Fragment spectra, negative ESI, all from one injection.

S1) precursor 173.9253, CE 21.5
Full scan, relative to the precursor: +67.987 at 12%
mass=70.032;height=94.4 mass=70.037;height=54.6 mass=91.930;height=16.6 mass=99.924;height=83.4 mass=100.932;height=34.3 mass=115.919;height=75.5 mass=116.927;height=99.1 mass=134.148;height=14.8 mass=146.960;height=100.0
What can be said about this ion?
Reads as inorganic or metal-containing ion. Estimated probability 0.80. RT 946 s.

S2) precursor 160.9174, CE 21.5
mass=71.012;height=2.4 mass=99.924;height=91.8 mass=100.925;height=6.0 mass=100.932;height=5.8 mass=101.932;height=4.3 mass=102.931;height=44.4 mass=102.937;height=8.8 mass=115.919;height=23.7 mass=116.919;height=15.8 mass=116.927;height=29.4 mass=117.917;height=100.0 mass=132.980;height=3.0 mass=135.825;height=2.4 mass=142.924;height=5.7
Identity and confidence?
Reads as inorganic or metal-containing ion. Estimated probability 0.80. The spectrum may be mixed. RT 949 s.

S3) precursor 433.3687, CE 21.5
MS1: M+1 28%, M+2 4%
mass=70.152;height=4.5 mass=389.378;height=6.1 [C27H49O- (CO2 lost)] mass=391.358;height=0.7 [C26H47O2- (C2H2O lost)] mass=433.369;height=100.0 [precursor]
What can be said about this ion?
Likely formula C28H50O3 ([M-H]-, ion C28H49O3-). Class: Pyrans. Estimated probability 1.00. RT 942 s.
Chance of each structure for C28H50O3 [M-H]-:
- 4-hydroxy-6-tricosylpyran-2-one, CCCCCCCCCCCCCCCCCCCCCCCc1cc(O)cc(=O)o1 0.49
- none of these 0.51

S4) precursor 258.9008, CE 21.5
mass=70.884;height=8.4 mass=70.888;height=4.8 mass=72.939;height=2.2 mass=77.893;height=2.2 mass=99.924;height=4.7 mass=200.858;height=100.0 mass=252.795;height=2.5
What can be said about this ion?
Reads as inorganic or metal-containing ion. A better scan would help confirm this. Estimated probability 0.78. RT 934 s.

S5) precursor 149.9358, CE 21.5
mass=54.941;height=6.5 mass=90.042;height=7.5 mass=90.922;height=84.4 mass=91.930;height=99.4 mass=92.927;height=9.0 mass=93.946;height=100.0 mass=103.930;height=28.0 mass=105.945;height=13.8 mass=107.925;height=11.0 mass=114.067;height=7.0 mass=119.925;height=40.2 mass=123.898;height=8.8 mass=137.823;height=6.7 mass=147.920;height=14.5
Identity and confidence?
Reads as inorganic or metal-containing ion. Estimated probability 0.80. RT 937 s.

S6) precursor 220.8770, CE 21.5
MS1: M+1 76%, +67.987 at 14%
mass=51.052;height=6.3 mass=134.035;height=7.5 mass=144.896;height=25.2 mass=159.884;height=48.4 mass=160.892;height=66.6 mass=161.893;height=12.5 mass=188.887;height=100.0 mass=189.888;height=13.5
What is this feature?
Reads as inorganic or metal-containing ion. Estimated probability 0.80. RT 931 s.

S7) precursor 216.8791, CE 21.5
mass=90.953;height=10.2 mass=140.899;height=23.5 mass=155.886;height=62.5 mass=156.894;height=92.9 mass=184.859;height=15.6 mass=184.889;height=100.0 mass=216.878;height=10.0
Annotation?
Reads as inorganic or metal-containing ion. Estimated probability 0.80. RT 932 s.

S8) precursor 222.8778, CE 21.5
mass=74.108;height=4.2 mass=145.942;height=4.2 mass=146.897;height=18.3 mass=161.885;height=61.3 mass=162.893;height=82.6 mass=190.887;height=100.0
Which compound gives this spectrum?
Reads as inorganic or metal-containing ion. Estimated probability 0.80. RT 939 s.

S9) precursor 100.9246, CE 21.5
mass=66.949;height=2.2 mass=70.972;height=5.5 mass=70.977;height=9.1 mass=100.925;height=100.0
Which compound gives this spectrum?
Reads as inorganic or metal-containing ion. A better scan would help confirm this. Estimated probability 0.78. The spectrum may be mixed. RT 930 s.

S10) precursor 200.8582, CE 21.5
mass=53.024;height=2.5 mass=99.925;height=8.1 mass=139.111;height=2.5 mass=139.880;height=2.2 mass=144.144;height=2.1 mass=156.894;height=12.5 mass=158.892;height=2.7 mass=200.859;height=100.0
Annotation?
Reads as inorganic or metal-containing ion. Estimated probability 0.80. RT 948 s.

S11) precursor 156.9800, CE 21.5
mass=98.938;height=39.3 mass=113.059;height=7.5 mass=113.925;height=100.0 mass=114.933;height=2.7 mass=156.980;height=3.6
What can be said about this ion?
Reads as inorganic or metal-containing ion. Estimated probability 0.80. RT 949 s.

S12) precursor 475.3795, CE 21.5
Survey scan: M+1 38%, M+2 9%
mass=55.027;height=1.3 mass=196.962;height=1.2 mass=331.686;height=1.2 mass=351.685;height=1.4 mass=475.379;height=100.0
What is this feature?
Ion formula probably C30H51O4-. RT 935 s.

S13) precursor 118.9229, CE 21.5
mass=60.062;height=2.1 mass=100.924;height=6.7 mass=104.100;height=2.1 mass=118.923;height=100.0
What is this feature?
Reads as inorganic or metal-containing ion. A better scan would help confirm this. Estimated probability 0.78. RT 934 s.

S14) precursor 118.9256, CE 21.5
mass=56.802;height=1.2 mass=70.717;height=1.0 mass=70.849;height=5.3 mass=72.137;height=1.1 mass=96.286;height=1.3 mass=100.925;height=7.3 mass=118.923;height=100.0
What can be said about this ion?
Reads as inorganic or metal-containing ion. A better scan would help confirm this. Estimated probability 0.78. RT 949 s.

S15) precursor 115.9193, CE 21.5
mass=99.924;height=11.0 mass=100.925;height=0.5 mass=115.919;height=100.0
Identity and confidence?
Reads as inorganic or metal-containing ion. A better scan would help confirm this. Estimated probability 0.78. RT 930 s.

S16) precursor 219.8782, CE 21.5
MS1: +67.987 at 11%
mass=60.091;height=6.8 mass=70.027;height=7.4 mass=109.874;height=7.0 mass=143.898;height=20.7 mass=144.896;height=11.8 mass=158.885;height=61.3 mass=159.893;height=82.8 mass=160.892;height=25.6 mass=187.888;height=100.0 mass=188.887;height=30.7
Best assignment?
Reads as inorganic or metal-containing ion. Estimated probability 0.80. RT 931 s.

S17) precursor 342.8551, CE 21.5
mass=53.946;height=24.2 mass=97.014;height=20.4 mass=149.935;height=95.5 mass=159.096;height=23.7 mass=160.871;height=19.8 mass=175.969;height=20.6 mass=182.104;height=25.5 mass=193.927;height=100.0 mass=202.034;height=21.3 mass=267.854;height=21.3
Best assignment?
Reads as inorganic or metal-containing ion. Estimated probability 0.65. RT 932 s.

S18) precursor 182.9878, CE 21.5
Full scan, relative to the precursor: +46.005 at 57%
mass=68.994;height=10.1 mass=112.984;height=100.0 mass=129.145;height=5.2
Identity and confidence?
Reads as inorganic or metal-containing ion. A better scan would help confirm this. Estimated probability 0.78. RT 942 s.

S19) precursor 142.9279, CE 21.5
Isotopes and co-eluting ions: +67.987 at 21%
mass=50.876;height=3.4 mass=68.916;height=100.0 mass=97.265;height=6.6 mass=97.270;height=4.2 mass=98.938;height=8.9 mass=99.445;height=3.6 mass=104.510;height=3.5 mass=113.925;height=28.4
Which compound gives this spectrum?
Reads as inorganic or metal-containing ion. Estimated probability 0.80. RT 946 s.

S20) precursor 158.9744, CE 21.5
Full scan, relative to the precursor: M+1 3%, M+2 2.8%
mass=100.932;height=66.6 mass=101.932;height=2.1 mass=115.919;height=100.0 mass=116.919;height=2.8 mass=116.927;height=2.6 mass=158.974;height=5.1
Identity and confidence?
Reads as inorganic or metal-containing ion. Estimated probability 0.80. RT 949 s.

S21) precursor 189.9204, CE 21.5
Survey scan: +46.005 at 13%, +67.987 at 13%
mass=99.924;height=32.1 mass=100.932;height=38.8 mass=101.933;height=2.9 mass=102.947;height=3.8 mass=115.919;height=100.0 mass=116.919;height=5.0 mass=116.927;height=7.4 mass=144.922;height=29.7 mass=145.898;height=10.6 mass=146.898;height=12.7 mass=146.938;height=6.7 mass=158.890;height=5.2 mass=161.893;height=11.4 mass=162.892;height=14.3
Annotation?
Reads as inorganic or metal-containing ion. Estimated probability 0.80. RT 930 s.

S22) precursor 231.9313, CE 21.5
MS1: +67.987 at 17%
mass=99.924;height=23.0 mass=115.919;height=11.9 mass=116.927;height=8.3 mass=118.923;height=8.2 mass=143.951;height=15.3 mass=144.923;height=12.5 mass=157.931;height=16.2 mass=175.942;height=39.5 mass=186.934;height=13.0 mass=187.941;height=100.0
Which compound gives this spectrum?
Reads as inorganic or metal-containing ion. Estimated probability 0.80. RT 947 s.

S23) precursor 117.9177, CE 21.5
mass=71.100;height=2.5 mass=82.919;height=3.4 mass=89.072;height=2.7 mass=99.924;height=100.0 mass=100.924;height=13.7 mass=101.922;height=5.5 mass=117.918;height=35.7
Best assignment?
Reads as inorganic or metal-containing ion. A better scan would help confirm this. Estimated probability 0.78. The spectrum may be mixed. RT 937 s.

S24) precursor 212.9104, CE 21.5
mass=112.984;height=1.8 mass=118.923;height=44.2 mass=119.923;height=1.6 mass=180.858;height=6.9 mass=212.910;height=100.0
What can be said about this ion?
Reads as inorganic or metal-containing ion. Estimated probability 0.80. RT 933 s.

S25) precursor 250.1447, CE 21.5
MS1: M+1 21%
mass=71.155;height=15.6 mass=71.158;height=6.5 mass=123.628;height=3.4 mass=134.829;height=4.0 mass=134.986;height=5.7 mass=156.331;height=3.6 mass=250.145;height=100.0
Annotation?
Reads as inorganic or metal-containing ion. A better scan would help confirm this. Estimated probability 0.78. RT 938 s.

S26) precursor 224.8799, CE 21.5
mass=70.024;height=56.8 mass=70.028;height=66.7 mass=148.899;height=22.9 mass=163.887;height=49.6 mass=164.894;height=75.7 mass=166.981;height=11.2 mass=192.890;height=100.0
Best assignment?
Reads as inorganic or metal-containing ion. Estimated probability 0.80. RT 949 s.

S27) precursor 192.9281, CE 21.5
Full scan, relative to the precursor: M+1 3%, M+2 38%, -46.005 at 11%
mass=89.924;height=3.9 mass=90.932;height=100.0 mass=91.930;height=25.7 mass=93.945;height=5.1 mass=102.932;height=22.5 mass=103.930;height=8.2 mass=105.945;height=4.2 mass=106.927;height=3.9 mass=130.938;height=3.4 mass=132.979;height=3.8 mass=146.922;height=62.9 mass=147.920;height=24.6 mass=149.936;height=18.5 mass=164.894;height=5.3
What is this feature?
Reads as inorganic or metal-containing ion. Estimated probability 0.80. RT 931 s.

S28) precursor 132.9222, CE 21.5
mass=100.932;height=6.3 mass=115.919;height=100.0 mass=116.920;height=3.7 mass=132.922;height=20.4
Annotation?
Reads as inorganic or metal-containing ion. A better scan would help confirm this. Estimated probability 0.78. RT 931 s.

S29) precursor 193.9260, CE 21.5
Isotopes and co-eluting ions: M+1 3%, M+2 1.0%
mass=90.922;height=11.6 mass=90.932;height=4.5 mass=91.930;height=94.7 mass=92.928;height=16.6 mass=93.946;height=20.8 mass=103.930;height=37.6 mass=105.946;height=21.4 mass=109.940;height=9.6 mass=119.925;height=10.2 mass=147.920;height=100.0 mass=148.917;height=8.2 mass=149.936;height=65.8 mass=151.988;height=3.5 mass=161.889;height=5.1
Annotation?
Reads as inorganic or metal-containing ion. Estimated probability 0.80. RT 930 s.

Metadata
Organism: Solanum lycopersicum
Mass spectrometer: Thermo Q Exactive Plus Orbitrap
This injection: extract: isopropanol/chloroform/methanol lipid extraction; strain: Moneymaker; treatment: hypoxia (48 h waterlogging); material: roots; method: C30 reversed phase, negative mode
Title: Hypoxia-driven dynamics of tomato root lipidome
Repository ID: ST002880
